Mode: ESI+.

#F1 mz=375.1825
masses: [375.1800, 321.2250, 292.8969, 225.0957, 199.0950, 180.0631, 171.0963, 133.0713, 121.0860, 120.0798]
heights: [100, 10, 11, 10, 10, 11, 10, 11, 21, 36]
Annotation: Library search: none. Formula: undetermined. Eluted at 441 s.

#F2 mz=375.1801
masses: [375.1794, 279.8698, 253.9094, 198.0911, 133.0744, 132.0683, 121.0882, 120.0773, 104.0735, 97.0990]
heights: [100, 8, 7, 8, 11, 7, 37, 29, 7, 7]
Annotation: Best ion formula, uncertain: C22H23N4O2+. (p = 0.58). Eluted at 444 s.
Possible structures for C22H22N4O2 [M+H]+ (probability): Cc1ccc(N=Nc2cc(N=Nc3ccc(C)c(C)c3)c(O)cc2O)c(C)c1 (20%); 4,6-bis[(2,4-dimethylphenyl)diazenyl]benzene-1,3-diol, Cc1ccc(N=Nc2cc(N=Nc3ccc(C)cc3C)c(O)cc2O)c(C)c1 (12%); none of these (68%)
Peak formulas, by exact mass: 120.0773 C3H10N3O2+; 121.0882 C8H11N+•; 132.0683 C8H8N2+•; 133.0744 C8H9N2+; 198.0911 C13H12NO+; 375.1794 precursor

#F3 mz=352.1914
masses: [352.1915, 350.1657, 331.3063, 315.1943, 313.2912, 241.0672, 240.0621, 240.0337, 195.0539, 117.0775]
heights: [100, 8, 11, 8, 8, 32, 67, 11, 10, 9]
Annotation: Best ion formula, uncertain: C22H26NO3+. Some main peaks are unassigned, so the spectrum may be mixed. Eluted at 447 s.

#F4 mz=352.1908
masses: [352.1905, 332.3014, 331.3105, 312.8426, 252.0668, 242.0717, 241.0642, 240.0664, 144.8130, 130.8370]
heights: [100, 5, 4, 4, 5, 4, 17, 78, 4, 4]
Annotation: The ion is C22H26NO3+. This scan alone may not settle the call. (p = 0.94). Eluted at 450 s.
Peak formulas, by exact mass: 240.0664 C14H10NO3+; 352.1905 precursor

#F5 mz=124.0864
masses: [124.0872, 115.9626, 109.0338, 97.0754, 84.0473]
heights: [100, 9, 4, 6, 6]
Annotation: Best ion formula, uncertain: C6H10N3+. Eluted at 453 s.

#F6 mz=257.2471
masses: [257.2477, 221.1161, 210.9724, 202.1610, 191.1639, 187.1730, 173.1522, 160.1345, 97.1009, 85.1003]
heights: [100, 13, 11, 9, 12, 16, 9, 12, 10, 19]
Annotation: Ion C16H33O2+, likely [M+H]+ of C16H32O2; structure open. Eluted at 462 s.

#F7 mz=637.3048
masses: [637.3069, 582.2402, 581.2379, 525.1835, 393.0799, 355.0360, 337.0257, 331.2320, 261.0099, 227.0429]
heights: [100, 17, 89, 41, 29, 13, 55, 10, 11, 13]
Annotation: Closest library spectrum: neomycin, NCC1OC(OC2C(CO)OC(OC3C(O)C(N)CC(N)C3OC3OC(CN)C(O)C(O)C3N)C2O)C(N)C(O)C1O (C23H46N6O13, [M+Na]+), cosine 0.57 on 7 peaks; too weak to name it. Formula: undetermined. Neutral losses: C4H8 to 581.2379. Eluted at 464 s.

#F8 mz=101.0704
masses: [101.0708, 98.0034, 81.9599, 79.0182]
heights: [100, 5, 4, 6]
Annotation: Best ion formula, uncertain: C4H9N2O+. Eluted at 470 s.

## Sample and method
Sample origin: Mus musculus
Instrument: maXis
Sample metadata: health: autism spectrum disorder model
Title: CalTech murine model autism study 1st set
Keywords: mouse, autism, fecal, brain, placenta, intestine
